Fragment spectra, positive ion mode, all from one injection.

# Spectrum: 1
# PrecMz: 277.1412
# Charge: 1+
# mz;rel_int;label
277.141;1.000;C14H22NaO4+ precursor
93.070;0.125;C7H9+
107.085;0.113;C8H11+
149.132;0.079;C11H17+
133.101;0.070;C10H13+
121.101;0.069;C9H13+
95.085;0.067;C7H11+
135.117;0.060;C10H15+
81.070;0.058;C6H9+
109.101;0.047;C8H13+
Call: Ion C14H22NaO4+, likely [M+Na]+ of C14H22O4; structure open. This scan alone may not settle the call. Confidence 0.92. It comes off at 297 s.

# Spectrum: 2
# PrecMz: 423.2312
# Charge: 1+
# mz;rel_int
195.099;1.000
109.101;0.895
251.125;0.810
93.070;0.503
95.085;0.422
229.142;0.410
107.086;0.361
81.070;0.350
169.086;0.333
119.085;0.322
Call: Small ions: 169.086 C9H13O3+, 119.085 C9H11+, 109.101 C8H13+, 107.086 C8H11+, 95.085 C7H11+, 93.070 C7H9+, 81.070 C6H9+. No formula scored well. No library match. It comes off at 301 s.

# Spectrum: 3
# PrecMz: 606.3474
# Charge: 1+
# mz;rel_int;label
227.128;1.000;C12H19O4+
189.112;0.670;C9H17O4+
125.096;0.615;C8H13O+
213.112;0.509;C11H17O4+
401.217;0.474;C20H33O8+
383.206;0.448;C20H31O7+
97.101;0.349;C7H13+
83.086;0.311;C6H11+
175.097;0.290;C8H15O4+
553.300;0.248;C29H45O10+ (loss of 2 H2O + NH3)
Call: Ion formula probably C29H52NO12+. It comes off at 302 s.

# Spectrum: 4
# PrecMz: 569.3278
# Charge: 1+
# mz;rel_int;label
569.328;1.000;C28H50NaO10+ precursor
409.219;0.199;C20H34NaO7+
381.226;0.173;C21H33O6+
125.096;0.108;C8H13O+
97.101;0.082;C7H13+
211.094;0.058;C9H16NaO4+
227.127;0.052;C12H19O4+
107.085;0.046;C8H11+
249.109;0.040;
183.098;0.036;
Call: Ion formula probably C28H50NaO10+. It comes off at 302 s.

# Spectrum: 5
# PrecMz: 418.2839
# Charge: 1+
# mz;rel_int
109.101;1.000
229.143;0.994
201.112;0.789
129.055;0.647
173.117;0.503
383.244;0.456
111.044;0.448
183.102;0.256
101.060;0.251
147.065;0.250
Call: Small ions: 173.117 C9H17O3+, 147.065 C6H11O4+, 129.055 C6H9O3+, 111.044 C6H7O2+, 109.101 C8H13+, 101.060 C5H9O2+. No formula scored well. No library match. It comes off at 302 s.

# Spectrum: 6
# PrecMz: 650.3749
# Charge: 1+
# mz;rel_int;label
227.128;1.000;C12H19O4+
189.112;0.626;C9H17O4+
125.096;0.569;C8H13O+
445.244;0.401;C22H37O9+
397.220;0.317;
97.101;0.305;C7H13+
427.234;0.286;
399.238;0.279;C21H35O7+
415.235;0.276;
569.332;0.211;C30H49O10+ (loss of CH7NO3)
Call: Ion formula probably C31H56NO13+. It comes off at 299 s.

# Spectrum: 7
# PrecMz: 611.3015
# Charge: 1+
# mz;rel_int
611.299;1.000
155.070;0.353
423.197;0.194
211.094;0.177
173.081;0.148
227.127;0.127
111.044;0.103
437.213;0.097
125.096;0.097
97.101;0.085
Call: Small ions: 173.081 C8H13O4+, 155.070 C8H11O3+, 125.096 C8H13O+, 111.044 C6H7O2+, 97.101 C7H13+. Candidate ion formulas, none certain: C29H48NaO12+ (94% of fragment height). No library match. It comes off at 303 s.

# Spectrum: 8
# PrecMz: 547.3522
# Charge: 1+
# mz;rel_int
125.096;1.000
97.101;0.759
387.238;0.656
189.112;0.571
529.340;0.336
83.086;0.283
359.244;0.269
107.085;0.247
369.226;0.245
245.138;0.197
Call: Small ions: 125.096 C8H13O+, 107.085 C8H11+, 97.101 C7H13+, 83.086 C6H11+. Candidate ion formulas, none certain: C27H52N2O7P+ (92% of fragment height). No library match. It comes off at 302 s.

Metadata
Organism listed for the study: Homo sapiens
Instrument: Q Exactive
Setting: house
Material: surface swab
Extract: ethanol
Data set: Homechem LCMS data
Accession: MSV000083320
